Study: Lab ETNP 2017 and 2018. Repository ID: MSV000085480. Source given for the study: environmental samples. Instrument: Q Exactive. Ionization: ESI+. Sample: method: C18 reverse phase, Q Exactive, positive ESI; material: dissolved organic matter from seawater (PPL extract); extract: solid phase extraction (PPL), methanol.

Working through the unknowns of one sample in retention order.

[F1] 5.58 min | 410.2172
375.1426:100%,
393.1490:94%,
375.1810:88% (C21H27O6+ loss of H2O + NH3),
393.2009:62%,
357.1694:60% (C21H25O5+ loss of 2 H2O + NH3),
329.1753:45% (C20H25O4+ loss of CH7NO3),
347.1487:42% (C19H23O6+ loss of C2H9NO),
339.1584:36% (C21H23O4+ loss of H9NO3),
95.0853:34% (C7H11+),
329.1375:34% (C19H21O5+ loss of C2H11NO2),
311.1633:32% (C20H23O3+ loss of CH9NO4),
357.1328:31%,
283.1326:26% (C18H19O3+),
347.1873:24%,
283.1673:20%,
81.0701:20% (C6H9+),
287.1279:19%,
105.0698:19% (C8H9+),
333.1322:19% (C18H21O6+ loss of C3H11NO),
301.1430:19% (C18H21O4+),
93.0698:18% (C7H9+),
197.1322:18% (C15H17+),
311.1278:17% (C19H19O4+ loss of C2H13NO3),
84.0445:17%,
392.1689:17%,
297.1471:17%,
357.2073:17%,
107.0855:17% (C8H11+)
What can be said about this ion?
Ion C21H32NO7+, likely [M+NH4]+ of C21H28O7; structure open. A better scan would help confirm this.

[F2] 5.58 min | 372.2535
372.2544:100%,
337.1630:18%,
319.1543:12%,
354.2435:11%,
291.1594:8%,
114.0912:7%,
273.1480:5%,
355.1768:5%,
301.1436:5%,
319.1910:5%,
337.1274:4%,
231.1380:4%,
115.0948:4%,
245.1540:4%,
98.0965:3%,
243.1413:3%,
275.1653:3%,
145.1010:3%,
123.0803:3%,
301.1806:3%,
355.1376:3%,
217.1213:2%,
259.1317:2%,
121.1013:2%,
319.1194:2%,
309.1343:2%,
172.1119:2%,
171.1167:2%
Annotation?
Ion C23H34NO3+, likely [M+H]+ of C23H33NO3; structure open.

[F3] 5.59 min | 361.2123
361.2121:100% (C20H29N2O4+ (precursor)),
343.2005:19% (C20H27N2O3+ loss of H2O),
343.1552:7%,
297.1485:5% (C19H21O3+ loss of CH8N2O),
315.1589:4% (C19H23O4+ loss of CH6N2),
269.1525:4%,
105.0697:4% (C8H9+),
123.0801:3% (C8H11O+),
325.1436:3%,
255.1378:3% (C17H19O2+),
109.0649:3% (C7H9O+),
109.0759:3% (C6H9N2+),
93.0698:3% (C7H9+),
147.0917:3% (C9H11N2+),
145.1013:3% (C11H13+),
149.0956:3% (C10H13O+),
185.1319:3% (C14H17+),
159.0799:2% (C11H11O+),
325.1858:2%,
119.0855:2% (C9H11+),
241.1573:2%,
95.0856:2% (C7H11+),
171.1167:2% (C13H15+),
107.0854:2% (C8H11+),
135.0803:2% (C9H11O+),
199.1118:2% (C14H15O+),
181.0856:2% (C10H13O3+),
185.0964:2% (C13H13O+)
What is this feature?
The ion is C20H29N2O4+. A better scan would help confirm this.

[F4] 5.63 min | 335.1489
335.1481:100% (C18H23O6+ (precursor)),
317.1382:43% (C18H21O5+ loss of H2O),
271.1327:40% (C17H19O3+ loss of CH2O2 + H2O),
317.1750:34%,
243.1376:27% (C16H19O2+ loss of C2H4O4),
299.1636:26%,
289.1437:22% (C17H21O4+ loss of CH2O2),
225.1270:21% (C16H17O+),
299.1273:16% (C18H19O4+ loss of 2 H2O),
271.1683:15%,
173.0958:15% (C12H13O+),
232.1108:14%,
81.0700:14% (C6H9+),
185.0967:14% (C13H13O+),
159.1172:13% (C12H15+),
157.1012:12% (C12H13+),
197.1327:12% (C15H17+),
171.1170:12% (C13H15+),
211.1133:12%,
229.1229:11% (C15H17O2+),
119.0855:11% (C9H11+),
185.1323:11% (C14H17+),
183.1159:11% (C14H15+),
161.0959:11% (C11H13O+),
253.1233:11%,
227.1436:10% (C16H19O+),
203.1067:10% (C13H15O2+),
257.1534:10% (C17H21O2+ loss of CH2O4)
What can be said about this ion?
Ion C18H23O6+, likely [M+H]+ of C18H22O6; structure open.

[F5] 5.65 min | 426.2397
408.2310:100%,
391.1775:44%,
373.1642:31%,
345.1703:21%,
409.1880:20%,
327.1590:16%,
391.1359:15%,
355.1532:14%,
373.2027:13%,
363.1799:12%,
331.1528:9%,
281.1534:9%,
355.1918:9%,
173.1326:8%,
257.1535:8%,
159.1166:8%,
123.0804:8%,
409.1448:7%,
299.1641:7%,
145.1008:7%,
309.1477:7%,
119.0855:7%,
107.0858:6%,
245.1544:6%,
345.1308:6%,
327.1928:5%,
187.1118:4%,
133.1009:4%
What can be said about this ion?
Small ions: 173.1326 C13H17+, 159.1166 C12H15+, 145.1008 C11H13+, 123.0804 C8H11O+, 119.0855 C9H11+, 107.0858 C8H11+.

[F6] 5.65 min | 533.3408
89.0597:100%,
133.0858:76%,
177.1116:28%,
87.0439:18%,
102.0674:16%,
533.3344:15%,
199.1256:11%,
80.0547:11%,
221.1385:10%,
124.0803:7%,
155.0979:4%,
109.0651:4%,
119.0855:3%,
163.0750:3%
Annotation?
Small ions: 133.0858 C6H13O3+, 89.0597 C4H9O2+, 87.0439 C4H7O2+. Possible markers: 133.0858 (polyethylene glycol unit), 89.0597 (polyethylene glycol unit).

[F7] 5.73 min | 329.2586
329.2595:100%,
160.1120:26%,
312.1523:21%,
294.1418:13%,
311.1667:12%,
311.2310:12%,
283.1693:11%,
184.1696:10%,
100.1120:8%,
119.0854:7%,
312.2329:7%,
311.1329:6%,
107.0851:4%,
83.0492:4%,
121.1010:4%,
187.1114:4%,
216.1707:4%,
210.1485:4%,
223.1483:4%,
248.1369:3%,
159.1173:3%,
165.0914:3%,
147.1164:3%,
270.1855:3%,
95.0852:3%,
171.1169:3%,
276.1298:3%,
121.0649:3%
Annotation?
Losses from the precursor: NH3 to 312.2329, C3H9N to 270.1855. Small ions: 171.1169 C13H15+, 160.1120 C11H14N+, 159.1173 C12H15+, 147.1164 C11H15+, 121.1010 C9H13+, 121.0649 C8H9O+, 119.0854 C9H11+, 107.0851 C8H11+, 100.1120 C6H14N+, 95.0852 C7H11+, 83.0492 C5H7O+.

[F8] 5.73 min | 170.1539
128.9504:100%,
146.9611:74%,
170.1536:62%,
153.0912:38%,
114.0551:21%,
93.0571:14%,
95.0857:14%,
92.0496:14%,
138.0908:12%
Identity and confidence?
Ion formula probably C10H20NO+. May be an in-source fragment.

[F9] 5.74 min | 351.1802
351.1785:100% (C19H27O6+ (precursor)),
333.1698:20% (C19H25O5+ loss of H2O),
209.0789:13%,
315.1585:11% (C19H23O4+ loss of 2 H2O),
269.1547:10%,
287.1636:10% (C18H23O3+ loss of CH2O2 + H2O),
297.1485:8% (C19H21O3+ loss of 3 H2O),
145.1008:7% (C11H13+),
159.1166:7% (C12H15+),
107.0856:7% (C8H11+),
333.1336:7%,
273.1485:7% (C17H21O3+ loss of C2H6O3),
334.1703:6%,
121.1013:6% (C9H13+),
157.1015:6% (C12H13+),
187.1117:6% (C13H15O+),
245.1536:6% (C16H21O2+),
231.1378:6% (C15H19O2+),
109.0648:6% (C7H9O+),
161.0963:6% (C11H13O+),
315.1949:6%,
203.1065:5% (C13H15O2+),
95.0856:5% (C7H11+),
95.0492:5% (C6H7O+),
173.1325:5% (C13H17+),
199.1478:5% (C15H19+),
316.1598:5%,
227.1427:5% (C16H19O+)
Which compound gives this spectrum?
Ion C19H27O6+, likely [M+H]+ of C19H26O6; structure open. A better scan would help confirm this.

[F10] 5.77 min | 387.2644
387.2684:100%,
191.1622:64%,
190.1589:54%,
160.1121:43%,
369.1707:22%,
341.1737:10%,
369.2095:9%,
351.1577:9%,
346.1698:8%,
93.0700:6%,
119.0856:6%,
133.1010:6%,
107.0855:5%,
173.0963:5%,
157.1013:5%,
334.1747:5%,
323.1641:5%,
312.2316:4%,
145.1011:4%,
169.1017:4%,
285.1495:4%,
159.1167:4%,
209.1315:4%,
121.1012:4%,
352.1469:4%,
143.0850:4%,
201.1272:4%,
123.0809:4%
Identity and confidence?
Small ions: 169.1017 C13H13+, 160.1121 C11H14N+, 159.1167 C12H15+, 157.1013 C12H13+, 145.1011 C11H13+, 143.0850 C11H11+, 133.1010 C10H13+, 123.0809 C8H11O+, 121.1012 C9H13+, 119.0856 C9H11+, 107.0855 C8H11+, 93.0700 C7H9+.

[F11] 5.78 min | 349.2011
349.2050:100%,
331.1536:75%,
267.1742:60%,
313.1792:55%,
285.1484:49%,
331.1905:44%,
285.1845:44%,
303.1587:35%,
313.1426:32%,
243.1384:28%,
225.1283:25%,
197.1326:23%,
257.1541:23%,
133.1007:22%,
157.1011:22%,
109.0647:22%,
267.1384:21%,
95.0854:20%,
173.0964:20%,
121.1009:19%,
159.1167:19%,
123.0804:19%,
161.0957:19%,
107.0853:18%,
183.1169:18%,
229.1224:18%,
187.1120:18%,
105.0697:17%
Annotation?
Losses from the precursor: H2O to 331.1905, 2 H2O to 313.1792, C2H6O to 303.1587, CH2O2 + H2O to 285.1845. Small ions: 159.1167 C12H15+, 157.1011 C12H13+, 133.1007 C10H13+, 123.0804 C8H11O+, 121.1009 C9H13+, 109.0647 C7H9O+, 107.0853 C8H11+, 105.0697 C8H9+, 95.0854 C7H11+.

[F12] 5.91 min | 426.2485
391.1756:100%,
373.1645:77%,
409.1883:51%,
345.1697:50% (C20H25O5+ loss of C2H11NO2),
95.0854:45% (C7H11+),
114.0911:39%,
96.0808:38%,
363.1815:35% (C20H27O6+ loss of C2H9NO),
109.0646:31% (C7H9O+),
100.0755:30%,
97.0648:30% (C6H9O+),
373.2029:30%,
331.1541:30% (C19H23O5+ loss of C3H13NO2),
327.1586:29% (C20H23O4+ loss of C2H13NO3),
299.1646:27% (C19H23O3+),
107.0855:25% (C8H11+),
391.1361:23%,
355.1528:23%,
119.0855:21% (C9H11+),
95.0492:20% (C6H7O+),
345.2063:19% (C21H29O4+ loss of CH7NO3),
105.0698:18% (C8H9+),
185.1324:18% (C14H17+),
309.1838:18% (C21H25O2+),
355.1908:17% (C22H27O4+ loss of H9NO3),
93.0699:17% (C7H9+),
157.1011:17% (C12H13+),
184.0970:17% (C9H14NO3+)
What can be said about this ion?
Ion formula probably C22H36NO7+.

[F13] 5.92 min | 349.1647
349.1641:100% (C19H25O6+ (precursor)),
331.1537:62% (C19H23O5+ loss of H2O),
331.1906:35%,
303.1588:31% (C18H23O4+ loss of CH2O2),
313.1427:31% (C19H21O4+ loss of 2 H2O),
285.1487:29% (C18H21O3+ loss of CH2O2 + H2O),
313.1800:28%,
267.1378:22% (C18H19O2+ loss of CH6O4),
257.1521:20%,
171.1172:19% (C13H15+),
243.1375:19% (C16H19O2+),
285.1843:19%,
81.0699:17% (C6H9+),
173.1316:16% (C13H17+),
109.0648:16% (C7H9O+),
173.0963:16% (C12H13O+),
157.1013:16% (C12H13+),
239.1431:15% (C17H19O+),
159.1171:15% (C12H15+),
185.1329:15% (C14H17+),
161.0958:14% (C11H13O+),
145.1011:14% (C11H13+),
109.1011:14% (C8H13+),
149.0963:13% (C10H13O+),
295.1691:13%,
271.1329:13% (C17H19O3+ loss of C2H6O3),
197.1324:13% (C15H17+),
105.0698:13% (C8H9+)
Which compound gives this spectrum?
Ion C19H25O6+, likely [M+H]+ of C19H24O6; structure open.

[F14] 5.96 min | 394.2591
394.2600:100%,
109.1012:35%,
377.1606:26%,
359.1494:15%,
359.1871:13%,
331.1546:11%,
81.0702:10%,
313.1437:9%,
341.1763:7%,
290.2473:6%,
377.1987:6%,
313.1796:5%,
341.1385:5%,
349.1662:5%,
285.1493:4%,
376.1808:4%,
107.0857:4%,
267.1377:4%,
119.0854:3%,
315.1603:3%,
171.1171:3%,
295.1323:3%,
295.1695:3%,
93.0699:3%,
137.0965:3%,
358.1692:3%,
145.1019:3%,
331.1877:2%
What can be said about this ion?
Ion formula probably C22H36NO5+.

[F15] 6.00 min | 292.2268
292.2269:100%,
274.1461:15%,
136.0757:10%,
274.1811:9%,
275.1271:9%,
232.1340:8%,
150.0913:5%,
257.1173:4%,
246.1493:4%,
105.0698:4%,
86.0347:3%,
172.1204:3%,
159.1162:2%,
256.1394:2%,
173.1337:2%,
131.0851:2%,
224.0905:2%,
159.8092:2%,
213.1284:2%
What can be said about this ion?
Ion formula probably C18H30NO2+.

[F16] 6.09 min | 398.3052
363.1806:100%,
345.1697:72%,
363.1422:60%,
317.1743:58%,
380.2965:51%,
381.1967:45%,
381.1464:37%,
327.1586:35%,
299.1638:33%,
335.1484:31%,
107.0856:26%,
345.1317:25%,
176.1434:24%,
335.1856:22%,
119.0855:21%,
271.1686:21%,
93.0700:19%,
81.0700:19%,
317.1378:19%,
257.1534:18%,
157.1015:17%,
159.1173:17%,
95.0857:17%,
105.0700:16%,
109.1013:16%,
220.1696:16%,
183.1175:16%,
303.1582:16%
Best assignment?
Small ions: 159.1173 C12H15+, 157.1015 C12H13+, 119.0855 C9H11+, 109.1013 C8H13+, 107.0856 C8H11+, 105.0700 C8H9+, 95.0857 C7H11+, 93.0700 C7H9+, 81.0700 C6H9+.

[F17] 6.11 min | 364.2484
364.2486:100% (C21H34NO4+ (precursor)),
190.1227:83% (C12H16NO+),
171.1168:51% (C13H15+),
347.1490:36%,
100.0756:34% (C5H10NO+),
105.0699:32% (C8H9+),
329.1378:24%,
329.1749:24%,
208.1334:20% (C12H18NO2+),
347.1860:17%,
189.1272:15% (C13H17O+),
346.1690:14%,
211.1483:12%,
123.0805:11% (C8H11O+),
301.1433:10%,
311.1640:10%,
283.1689:9% (C19H23O2+ loss of C2H11NO2),
346.2383:8% (C21H32NO3+ loss of H2O),
346.2043:8%,
283.1326:7%,
109.0646:7% (C7H9O+),
233.1141:6%,
162.0914:6% (C10H12NO+),
247.1689:6% (C16H23O2+),
301.1794:6% (C19H25O3+ loss of C2H9NO),
229.1587:6% (C16H21O+),
328.1593:6%,
133.1011:6% (C10H13+)
Best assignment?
Ion formula probably C21H34NO4+.

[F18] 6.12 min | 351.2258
351.2249:100% (C17H32N2NaO4+ (precursor)),
333.1695:27%,
315.1583:18%,
287.1634:15%,
269.1534:11%,
334.1721:11%,
171.1164:11% (C13H15+),
273.1487:10%,
119.0856:9% (C9H11+),
315.1952:9%,
305.1742:8%,
107.0856:8% (C8H11+),
259.1689:8% (C17H23O2+ loss of H9N2NaO2),
245.1537:7% (C16H21O2+),
157.1013:7% (C12H13+),
175.1119:7% (C12H15O+),
173.0959:7% (C12H13O+),
217.1227:7% (C14H17O2+),
199.1485:7% (C15H19+),
149.0963:7% (C10H13O+),
241.1587:7%,
316.1606:7%,
135.0805:6% (C9H11O+),
159.1170:6% (C12H15+),
185.1328:6% (C14H17+),
227.1432:6% (C16H19O+),
247.1314:6%,
297.1491:6%
Best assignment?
Ion C17H32N2NaO4+, likely [M+Na]+ of C17H32N2O4; structure open. Class: Fatty Acyls. Another ion of the same compound would help confirm this.

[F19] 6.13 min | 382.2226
347.1482:100%,
365.1591:99%,
347.1861:97% (C20H27O5+ loss of H2O + NH3),
301.1793:72% (C19H25O3+ loss of CH7NO3),
283.1691:57% (C19H23O2+ loss of CH9NO4),
329.1742:55% (C20H25O4+ loss of 2 H2O + NH3),
301.1429:46% (C18H21O4+ loss of C2H11NO2),
319.1531:46% (C18H23O5+ loss of C2H9NO),
329.1375:41%,
365.1974:31%,
213.1276:27%,
311.1634:26% (C20H23O3+ loss of H9NO3),
255.1738:25% (C18H23O+),
273.1482:22% (C17H21O3+),
197.1326:21% (C15H17+),
187.1122:20% (C13H15O+),
119.0856:18% (C9H11+),
255.1376:18% (C17H19O2+),
283.1336:17% (C18H19O3+ loss of C2H13NO3),
305.1378:16% (C17H21O5+ loss of C3H11NO),
291.1589:15% (C17H23O4+ loss of C3H9NO2),
319.1910:15% (C19H27O4+ loss of CH5NO2),
257.1542:15% (C17H21O2+),
241.1592:14% (C17H21O+),
171.1166:14% (C13H15+),
93.0700:14% (C7H9+),
259.1329:14%,
364.1790:13%
Annotation?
Ion C20H32NO6+, likely [M+NH4]+ of C20H28O6; structure open.
